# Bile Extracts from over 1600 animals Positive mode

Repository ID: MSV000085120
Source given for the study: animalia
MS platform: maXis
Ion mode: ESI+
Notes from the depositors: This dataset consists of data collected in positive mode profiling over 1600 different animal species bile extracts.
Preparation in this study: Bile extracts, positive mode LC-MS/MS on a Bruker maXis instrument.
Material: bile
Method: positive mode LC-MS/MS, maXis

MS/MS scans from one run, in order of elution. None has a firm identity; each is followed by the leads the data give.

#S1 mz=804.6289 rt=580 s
121.099 4
146.987 6
176.075 4
184.075 9 C12H10NO+
252.275 4
264.271 43 C18H34N+
625.527 5
628.589 4 C38H78NO5+
672.608 5
801.491 4
801.600 10
802.558 4
802.622 11
804.634 100 C46H87NNaO8+ (precursor)
-> Tentatively the lipid HexCer 40:2;O2 (C46H87NO8, [M+Na]+). Estimated probability 0.56.

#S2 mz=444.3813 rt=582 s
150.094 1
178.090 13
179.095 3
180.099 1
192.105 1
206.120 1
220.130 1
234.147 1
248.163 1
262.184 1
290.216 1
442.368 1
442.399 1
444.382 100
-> Tentative composition C29H50NO2+. This scan alone may not settle the call.

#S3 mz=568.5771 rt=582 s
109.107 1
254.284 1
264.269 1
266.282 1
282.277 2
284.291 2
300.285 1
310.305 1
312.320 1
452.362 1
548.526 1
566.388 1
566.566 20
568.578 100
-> Likely inorganic or metal-containing ion. Estimated probability 0.80.

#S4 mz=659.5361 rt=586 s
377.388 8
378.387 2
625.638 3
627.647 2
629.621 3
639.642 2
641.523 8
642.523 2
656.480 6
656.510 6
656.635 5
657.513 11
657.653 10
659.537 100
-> Tentative composition C40H76KO4+. This ion alone may not settle the call.

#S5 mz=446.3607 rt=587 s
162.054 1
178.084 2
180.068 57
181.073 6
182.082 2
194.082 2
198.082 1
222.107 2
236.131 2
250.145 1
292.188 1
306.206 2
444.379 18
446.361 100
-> Tentative composition C28H48NO3+. This scan alone may not settle the call.

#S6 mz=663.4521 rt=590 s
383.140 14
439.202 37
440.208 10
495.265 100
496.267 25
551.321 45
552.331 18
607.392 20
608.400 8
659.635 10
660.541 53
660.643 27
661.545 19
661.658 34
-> Likely formula C42H63O4P ([M+H]+, ion C42H64O4P+). Some main peaks are unassigned, so the spectrum may be mixed.

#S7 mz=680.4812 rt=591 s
439.203 22 C26H32O4P+
495.266 100 C30H40O4P+
496.266 30
551.327 62 C34H48O4P+
552.329 26
607.387 40 C38H56O4P+
608.386 14 C37H55NO4P+
615.492 15
663.450 15 C42H64O4P+
664.465 15 C42H65O4P+•
677.499 8
677.561 15
678.510 12
678.576 17
-> Likely Tris(2,4-di-tert-butylphenyl)phosphate, CC(C)(C)c1ccc(OP(=O)(Oc2ccc(C(C)(C)C)cc2C(C)(C)C)Oc2ccc(C(C)(C)C)cc2C(C)(C)C)c(C(C)(C)C)c1 (C42H63O4P, [M+NH4]+). Likely class: Organic phosphoric acids and derivatives. Estimated probability 0.81.
Structure candidates for C42H63O4P [M+NH4]+, most likely first: Tris(2,4-di-tert-butylphenyl)phosphate, CC(C)(C)c1ccc(OP(=O)(Oc2ccc(C(C)(C)C)cc2C(C)(C)C)Oc2ccc(C(C)(C)C)cc2C(C)(C)C)c(C(C)(C)C)c1: 81%; not listed: 19%

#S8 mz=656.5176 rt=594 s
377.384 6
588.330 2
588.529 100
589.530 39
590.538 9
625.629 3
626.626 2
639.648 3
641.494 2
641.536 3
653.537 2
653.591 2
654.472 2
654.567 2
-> Likely inorganic or metal-containing ion. Estimated probability 0.80.

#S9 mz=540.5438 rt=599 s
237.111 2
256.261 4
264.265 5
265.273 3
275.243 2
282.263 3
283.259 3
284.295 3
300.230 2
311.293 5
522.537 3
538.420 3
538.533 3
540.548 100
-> Likely inorganic or metal-containing ion. This scan alone may not settle the call. Estimated probability 0.67.

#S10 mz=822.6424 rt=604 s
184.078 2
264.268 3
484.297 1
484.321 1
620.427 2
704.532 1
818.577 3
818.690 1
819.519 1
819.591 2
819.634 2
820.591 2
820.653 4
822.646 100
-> Tentative composition C46H89NNaO9+. This scan alone may not settle the call.

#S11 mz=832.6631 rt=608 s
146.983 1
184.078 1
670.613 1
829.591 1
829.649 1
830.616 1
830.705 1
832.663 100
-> The ion is C48H91NNaO8+. This ion alone may not settle the call.

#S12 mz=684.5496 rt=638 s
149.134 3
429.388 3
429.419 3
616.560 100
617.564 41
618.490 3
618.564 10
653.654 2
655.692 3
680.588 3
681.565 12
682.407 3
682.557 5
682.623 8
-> Likely inorganic or metal-containing ion. Estimated probability 0.80.

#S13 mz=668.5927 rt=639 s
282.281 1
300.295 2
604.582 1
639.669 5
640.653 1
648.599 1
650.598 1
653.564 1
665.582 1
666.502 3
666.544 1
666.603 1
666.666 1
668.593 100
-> Tentative composition C44H78NO3+. This scan alone may not settle the call.

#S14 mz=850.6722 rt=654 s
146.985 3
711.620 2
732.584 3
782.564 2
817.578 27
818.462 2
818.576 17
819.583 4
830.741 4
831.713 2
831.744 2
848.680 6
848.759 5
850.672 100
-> Tentative composition C48H93NNaO9+. This ion alone may not settle the call.

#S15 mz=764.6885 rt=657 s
184.073 16
264.267 11 C18H34N+
282.276 8
464.427 8 C33H54N+
698.649 17 C46H84NO3+
716.667 39 C50H86NO+
717.675 22 C50H87NO+•
718.651 8 C49H84NO2+
728.671 17 C51H86NO+
729.681 10
746.679 100 C51H88NO2+
747.684 69 C51H89NO2+•
748.661 16 C50H86NO3+
764.691 59 C51H90NO3+ (precursor)
-> Probably Cer 51:7;O2, C51H89NO3, as [M+H]+. Estimated probability 0.74.

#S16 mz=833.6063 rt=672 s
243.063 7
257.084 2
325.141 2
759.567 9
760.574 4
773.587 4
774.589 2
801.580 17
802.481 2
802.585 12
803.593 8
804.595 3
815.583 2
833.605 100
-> Losses from the precursor: CH4O to 801.580, C2H4O2 to 773.587.

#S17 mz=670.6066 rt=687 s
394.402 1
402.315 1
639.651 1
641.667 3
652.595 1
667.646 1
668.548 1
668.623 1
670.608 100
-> Tentative composition C44H80NO3+. This scan alone may not settle the call.

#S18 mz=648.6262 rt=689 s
252.270 14 C17H34N+
253.273 3
264.269 100 C18H34N+
265.271 18
266.265 3
282.276 17
283.284 4
613.639 6
614.637 4
615.623 2
645.591 9
645.669 3
646.599 5
646.649 3
-> Probably Cer 42:2;O2, C42H81NO3, as [M+H]+. This scan alone may not settle the call. Estimated probability 0.71.

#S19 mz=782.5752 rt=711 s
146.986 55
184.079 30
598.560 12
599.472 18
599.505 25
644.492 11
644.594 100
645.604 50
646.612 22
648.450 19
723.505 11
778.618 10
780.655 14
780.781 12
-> Losses from the precursor: C3H9N to 723.505.

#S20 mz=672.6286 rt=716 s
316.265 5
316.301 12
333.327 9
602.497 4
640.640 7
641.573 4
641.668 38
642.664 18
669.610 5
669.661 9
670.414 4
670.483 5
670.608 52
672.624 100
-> Likely inorganic or metal-containing ion. This scan alone may not settle the call. Estimated probability 0.72.

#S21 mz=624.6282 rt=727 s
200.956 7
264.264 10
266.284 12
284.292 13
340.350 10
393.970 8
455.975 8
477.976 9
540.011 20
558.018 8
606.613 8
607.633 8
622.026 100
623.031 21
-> Tentative composition C40H82NO3+. Some main peaks are unassigned, so the spectrum may be mixed.

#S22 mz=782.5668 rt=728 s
146.985 72 C4H4O4P+
184.076 100 C12H10NO+
577.517 17 C37H69O4+
578.527 11
599.500 33
600.500 20 C38H66NO4+
646.604 13
648.440 15
649.452 12
722.527 12 C42H75O7P+•
723.479 25
724.500 11 C41H73O8P+•
778.769 12
782.575 28 C44H81NO8P+ (precursor)
-> Likely formula C44H80NO8P ([M+H]+, ion C44H81NO8P+). Likely class: Glycerophospholipids. Estimated probability 0.88.

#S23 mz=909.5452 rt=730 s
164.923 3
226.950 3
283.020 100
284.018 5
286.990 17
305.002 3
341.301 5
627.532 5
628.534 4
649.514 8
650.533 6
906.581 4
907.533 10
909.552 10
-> Likely formula C47H83O13P ([M+Na]+, ion C47H83NaO13P+). Likely class: Glycerophospholipids. Estimated probability 0.79.

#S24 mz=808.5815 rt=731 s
146.986 100
184.074 85
208.001 40
226.952 14
264.265 24 C16H35NNa+
467.246 9
603.530 30
604.534 11
624.571 14
625.513 50
626.508 15
748.551 13
749.512 36 C41H75NaO8P+
750.517 17
-> Tentative composition C44H84NNaO8P+. Likely class: Glycerophospholipids. Estimated probability 0.66.

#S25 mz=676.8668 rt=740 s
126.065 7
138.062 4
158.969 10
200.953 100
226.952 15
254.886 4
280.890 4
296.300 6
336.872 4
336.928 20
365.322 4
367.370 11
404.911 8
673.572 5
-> Likely inorganic or metal-containing ion. Estimated probability 0.80.
